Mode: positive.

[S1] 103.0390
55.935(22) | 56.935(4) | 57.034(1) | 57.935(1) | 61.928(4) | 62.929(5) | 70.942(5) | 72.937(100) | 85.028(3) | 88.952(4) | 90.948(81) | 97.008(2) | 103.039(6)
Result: Ion C4H7O3+, likely [M+H]+ of C4H6O3; structure open. Much of the strong signal is not assigned to this ion. The spectrum may be mixed. Retention time: 13.1 min. Energy setting: 40.

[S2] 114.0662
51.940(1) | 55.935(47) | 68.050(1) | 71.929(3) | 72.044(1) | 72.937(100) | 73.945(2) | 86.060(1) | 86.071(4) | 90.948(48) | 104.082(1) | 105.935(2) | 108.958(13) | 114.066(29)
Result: Best ion formula, uncertain: C4H8N3O+. The call may need more than this one scan. Much of the strong signal is not assigned to this ion. The spectrum may be mixed. Retention time: 13.1 min. Energy setting: 40.

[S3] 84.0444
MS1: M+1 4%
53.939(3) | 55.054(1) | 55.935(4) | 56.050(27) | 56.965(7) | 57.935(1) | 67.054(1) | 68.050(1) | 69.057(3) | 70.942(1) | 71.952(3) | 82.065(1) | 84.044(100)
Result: Ion C4H6NO+, likely [M+H]+ of C4H5NO; structure open. A better scan would help confirm this. Estimated probability 0.80. Retention time: 13.1 min. Energy setting: 40.
Annotated peaks: 56.050: C3H6N+ (loss of CO) | 84.044: C4H6NO+ (precursor)

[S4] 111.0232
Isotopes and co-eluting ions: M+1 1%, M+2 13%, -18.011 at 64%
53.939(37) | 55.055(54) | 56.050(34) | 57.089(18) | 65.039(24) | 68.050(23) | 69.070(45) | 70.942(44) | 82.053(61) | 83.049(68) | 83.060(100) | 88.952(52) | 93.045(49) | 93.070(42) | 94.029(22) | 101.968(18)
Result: Formula: undetermined. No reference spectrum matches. Retention time: 13.1 min. Energy setting: 40.

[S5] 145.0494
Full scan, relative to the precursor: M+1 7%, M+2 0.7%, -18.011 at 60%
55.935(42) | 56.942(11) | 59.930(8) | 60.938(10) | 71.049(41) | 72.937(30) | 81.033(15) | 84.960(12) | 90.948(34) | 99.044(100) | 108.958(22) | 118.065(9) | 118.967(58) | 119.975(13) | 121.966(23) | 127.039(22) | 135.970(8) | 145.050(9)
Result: Ion formula C6H9O4+; adduct and structure open. Much of the strong signal is not assigned to this ion. Retention time: 13.3 min. Energy setting: 40.

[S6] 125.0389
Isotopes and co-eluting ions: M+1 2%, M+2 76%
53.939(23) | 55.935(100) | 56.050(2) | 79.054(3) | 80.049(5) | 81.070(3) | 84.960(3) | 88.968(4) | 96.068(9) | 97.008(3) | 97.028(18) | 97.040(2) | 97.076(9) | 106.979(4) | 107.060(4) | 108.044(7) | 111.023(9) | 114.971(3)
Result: Formula: undetermined. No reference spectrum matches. Retention time: 13.3 min. Energy setting: 40.

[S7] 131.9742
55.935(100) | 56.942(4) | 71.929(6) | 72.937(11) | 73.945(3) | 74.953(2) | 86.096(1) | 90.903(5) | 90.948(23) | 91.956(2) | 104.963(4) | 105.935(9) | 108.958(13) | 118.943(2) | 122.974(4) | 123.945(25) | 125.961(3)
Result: Reads as inorganic or metal-containing ion. Estimated probability 0.80. The spectrum may be mixed. Retention time: 13.4 min. Energy setting: 40.

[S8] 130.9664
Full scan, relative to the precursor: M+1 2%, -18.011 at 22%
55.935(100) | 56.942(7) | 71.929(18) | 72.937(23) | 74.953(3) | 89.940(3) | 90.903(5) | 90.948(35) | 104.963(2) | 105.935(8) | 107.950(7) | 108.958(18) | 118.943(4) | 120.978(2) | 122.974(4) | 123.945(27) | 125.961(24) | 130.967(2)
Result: Reads as inorganic or metal-containing ion. Estimated probability 0.80. Retention time: 13.5 min. Energy setting: 40.

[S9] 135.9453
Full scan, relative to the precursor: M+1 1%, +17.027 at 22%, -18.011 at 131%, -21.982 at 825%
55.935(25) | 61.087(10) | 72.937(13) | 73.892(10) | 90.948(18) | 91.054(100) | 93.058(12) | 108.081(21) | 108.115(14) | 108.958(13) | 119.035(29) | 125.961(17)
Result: Formula: undetermined. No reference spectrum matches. Retention time: 13.5 min. Energy setting: 40.

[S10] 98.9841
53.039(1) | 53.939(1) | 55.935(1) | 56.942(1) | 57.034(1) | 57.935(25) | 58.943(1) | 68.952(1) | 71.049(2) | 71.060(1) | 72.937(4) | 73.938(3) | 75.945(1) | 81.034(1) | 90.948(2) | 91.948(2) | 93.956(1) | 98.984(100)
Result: Reads as inorganic or metal-containing ion. Estimated probability 0.80. Retention time: 13.5 min. Energy setting: 40.

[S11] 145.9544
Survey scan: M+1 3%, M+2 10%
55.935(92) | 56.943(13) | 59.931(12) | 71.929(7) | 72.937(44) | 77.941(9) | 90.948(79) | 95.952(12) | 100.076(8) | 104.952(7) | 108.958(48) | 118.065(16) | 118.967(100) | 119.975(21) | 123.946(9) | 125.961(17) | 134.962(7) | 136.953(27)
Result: Reads as inorganic or metal-containing ion. Estimated probability 0.80. Retention time: 13.5 min. Energy setting: 40.

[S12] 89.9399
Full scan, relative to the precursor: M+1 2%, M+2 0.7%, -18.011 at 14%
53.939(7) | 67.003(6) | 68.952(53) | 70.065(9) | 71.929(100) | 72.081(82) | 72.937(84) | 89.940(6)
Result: Reads as inorganic or metal-containing ion. Estimated probability 0.80. Retention time: 13.6 min. Energy setting: 40.

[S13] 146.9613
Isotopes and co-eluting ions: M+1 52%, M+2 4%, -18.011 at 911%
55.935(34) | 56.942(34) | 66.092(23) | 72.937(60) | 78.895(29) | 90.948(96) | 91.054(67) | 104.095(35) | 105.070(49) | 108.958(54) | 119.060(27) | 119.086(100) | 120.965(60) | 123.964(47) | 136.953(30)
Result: Reads as inorganic or metal-containing ion. Estimated probability 0.80. Retention time: 13.7 min. Energy setting: 40.

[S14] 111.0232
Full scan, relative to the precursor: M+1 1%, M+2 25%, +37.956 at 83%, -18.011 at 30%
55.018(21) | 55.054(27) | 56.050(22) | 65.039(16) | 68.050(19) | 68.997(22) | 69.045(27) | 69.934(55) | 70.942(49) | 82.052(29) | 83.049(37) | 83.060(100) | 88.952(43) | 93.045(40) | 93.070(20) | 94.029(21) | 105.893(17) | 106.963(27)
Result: Formula: undetermined. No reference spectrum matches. Retention time: 13.7 min. Energy setting: 40.

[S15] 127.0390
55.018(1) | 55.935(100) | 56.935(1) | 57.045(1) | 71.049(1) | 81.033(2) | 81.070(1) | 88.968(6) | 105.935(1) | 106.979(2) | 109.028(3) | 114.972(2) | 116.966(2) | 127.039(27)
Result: Best ion formula, uncertain: C6H7O3+. Much of the strong signal is not assigned to this ion. The spectrum may be mixed. Retention time: 13.7 min. Energy setting: 40.

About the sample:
Organism: Homo sapiens
Acquired on: Thermo Q Exactive HF-X Orbitrap
Method: reversed phase C18, positive mode
Treatment: beta-glucan
Material: monocytes (cultured cells)
Sample metadata: sample source: Cultured cells; chromatography: Reversed phase; ACQUITY UPLC BEH C18 (100 x 2.1mm,1.7um)
Title: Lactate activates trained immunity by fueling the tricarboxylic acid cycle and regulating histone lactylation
